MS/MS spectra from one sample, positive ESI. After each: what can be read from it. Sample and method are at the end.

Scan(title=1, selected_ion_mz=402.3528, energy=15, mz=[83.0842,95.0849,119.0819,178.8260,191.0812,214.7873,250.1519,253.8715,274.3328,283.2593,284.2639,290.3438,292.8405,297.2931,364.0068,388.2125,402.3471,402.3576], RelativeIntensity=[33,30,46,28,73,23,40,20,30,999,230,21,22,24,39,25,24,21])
[M]+ of C23H48NO4; a weak lead is 2-hexadecanoyloxyethyl-bis(2-hydroxyethyl)-methylazanium, CCCCCCCCCCCCCCCC(=O)OCC[N+](C)(CCO)CCO or something close to it. This scan alone may not settle the call. Confidence 0.64. RT = 926 s.
Peak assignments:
283.2593 C18H35O2+
402.3576 C23H48NO4+ precursor
Chance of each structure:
2-hexadecanoyloxyethyl-bis(2-hydroxyethyl)-methylazanium, CCCCCCCCCCCCCCCC(=O)OCC[N+](C)(CCO)CCO as [M]+: 0.64
2-[2-[2-(methylamino)ethoxy]ethoxy]ethyl hexadecanoate, CCCCCCCCCCCCCCCC(=O)OCCOCCOCCNC as [M+H]+: 0.05
none of these: 0.31

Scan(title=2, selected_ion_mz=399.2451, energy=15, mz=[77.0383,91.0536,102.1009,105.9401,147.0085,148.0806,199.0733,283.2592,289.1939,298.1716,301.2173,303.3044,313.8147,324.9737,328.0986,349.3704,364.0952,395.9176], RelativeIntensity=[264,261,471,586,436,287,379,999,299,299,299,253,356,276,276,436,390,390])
Formula: undetermined. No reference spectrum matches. RT = 972 s

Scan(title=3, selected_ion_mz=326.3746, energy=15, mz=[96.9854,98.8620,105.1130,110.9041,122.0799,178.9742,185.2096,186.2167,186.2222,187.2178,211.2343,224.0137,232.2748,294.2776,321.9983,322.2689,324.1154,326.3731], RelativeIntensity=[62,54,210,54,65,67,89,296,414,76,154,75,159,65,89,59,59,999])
Ion formula probably C22H48N+. This spectrum alone may not be enough to confirm it. RT = 990 s

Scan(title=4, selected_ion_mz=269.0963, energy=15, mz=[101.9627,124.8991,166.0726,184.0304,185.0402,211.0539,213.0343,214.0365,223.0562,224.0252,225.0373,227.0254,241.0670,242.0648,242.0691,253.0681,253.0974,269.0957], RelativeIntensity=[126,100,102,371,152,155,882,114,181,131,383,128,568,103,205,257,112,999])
[M+H]+ of C17H16OS; probably 2,4-Diethyl-thioxanthen-9-one, CCc1cc(CC)c2sc3ccccc3c(=O)c2c1 or a near isomer. Likely class: Benzothiophenes. Confidence 0.72. RT = 1178 s.
Peak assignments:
185.0402 C12H9S+ loss of C5H8O
213.0343 C13H9OS+ loss of C4H8
223.0562 C15H11S+ loss of C2H6O
225.0373 C14H9OS+ loss of C3H8
241.0670 C15H13OS+ loss of C2H4
253.0681 C16H13OS+ loss of CH4
269.0957 C17H17OS+ precursor
Chance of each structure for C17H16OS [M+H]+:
2,4-Diethyl-thioxanthen-9-one, CCc1cc(CC)c2sc3ccccc3c(=O)c2c1: 0.43
none of these: 0.57

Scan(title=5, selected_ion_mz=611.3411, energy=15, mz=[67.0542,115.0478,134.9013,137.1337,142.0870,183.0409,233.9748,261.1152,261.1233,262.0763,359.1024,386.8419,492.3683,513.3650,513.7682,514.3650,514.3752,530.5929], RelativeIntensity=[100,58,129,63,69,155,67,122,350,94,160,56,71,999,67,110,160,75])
Losses from the precursor: H3PO4 to 513.3650. Formula: undetermined. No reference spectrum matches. RT = 1213 s

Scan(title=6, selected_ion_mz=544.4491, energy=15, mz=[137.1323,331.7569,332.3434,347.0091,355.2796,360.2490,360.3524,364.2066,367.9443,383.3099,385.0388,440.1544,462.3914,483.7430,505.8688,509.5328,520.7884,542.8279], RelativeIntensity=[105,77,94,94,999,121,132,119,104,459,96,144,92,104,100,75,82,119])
Tentative formulas, best first: C31H63NO4P+ (score 0.09, explains 41%). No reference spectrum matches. RT = 1288 s

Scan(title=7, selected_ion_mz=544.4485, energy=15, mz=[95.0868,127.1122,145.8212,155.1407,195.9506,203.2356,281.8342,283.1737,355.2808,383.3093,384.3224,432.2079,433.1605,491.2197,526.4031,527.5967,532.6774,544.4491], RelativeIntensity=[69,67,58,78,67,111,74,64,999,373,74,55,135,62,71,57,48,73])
Tentative formulas, best first: C31H63NO4P+ (score 0.10, explains 54%). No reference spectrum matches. RT = 1308 s

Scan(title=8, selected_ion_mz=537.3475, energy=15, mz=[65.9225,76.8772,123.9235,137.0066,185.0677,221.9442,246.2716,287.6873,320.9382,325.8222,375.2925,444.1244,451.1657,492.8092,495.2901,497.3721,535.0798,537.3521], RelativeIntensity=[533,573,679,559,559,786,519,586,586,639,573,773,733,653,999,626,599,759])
Ion formula probably C29H54KO6+. This ion alone may not settle the call. Some main peaks are unassigned, so the spectrum may be mixed. RT = 1345 s

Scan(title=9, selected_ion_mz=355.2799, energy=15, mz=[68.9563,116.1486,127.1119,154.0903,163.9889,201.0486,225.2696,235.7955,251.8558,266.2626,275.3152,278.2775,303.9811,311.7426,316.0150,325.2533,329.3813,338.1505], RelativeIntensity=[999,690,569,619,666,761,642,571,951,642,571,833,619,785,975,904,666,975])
The ion is C21H39O4+. May be an in-source fragment. Some main peaks are unassigned, so the spectrum may be mixed. RT = 1345 s

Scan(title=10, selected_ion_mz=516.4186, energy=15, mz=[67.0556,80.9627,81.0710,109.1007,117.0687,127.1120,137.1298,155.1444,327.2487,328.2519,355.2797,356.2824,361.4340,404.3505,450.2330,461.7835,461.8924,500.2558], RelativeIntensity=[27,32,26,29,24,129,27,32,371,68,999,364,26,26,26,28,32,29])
Ion C29H58NO6+, likely [M+NH4]+ of C29H54O6; structure open. Likely class: Glycerolipids. This scan alone may not settle the call. Confidence 0.90. RT = 1358 s.
Peak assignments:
127.1120 C8H15O+
327.2487 C19H35O4+
355.2797 C21H39O4+

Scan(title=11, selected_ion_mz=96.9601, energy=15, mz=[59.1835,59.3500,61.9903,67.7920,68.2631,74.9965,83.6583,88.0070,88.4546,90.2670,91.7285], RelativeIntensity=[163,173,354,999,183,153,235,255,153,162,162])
Ion formula probably C2H3Cl2+. Some main peaks are unassigned, so the spectrum may be mixed. RT = 1404 s

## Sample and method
MS platform: Waters SYNAPT G2-S
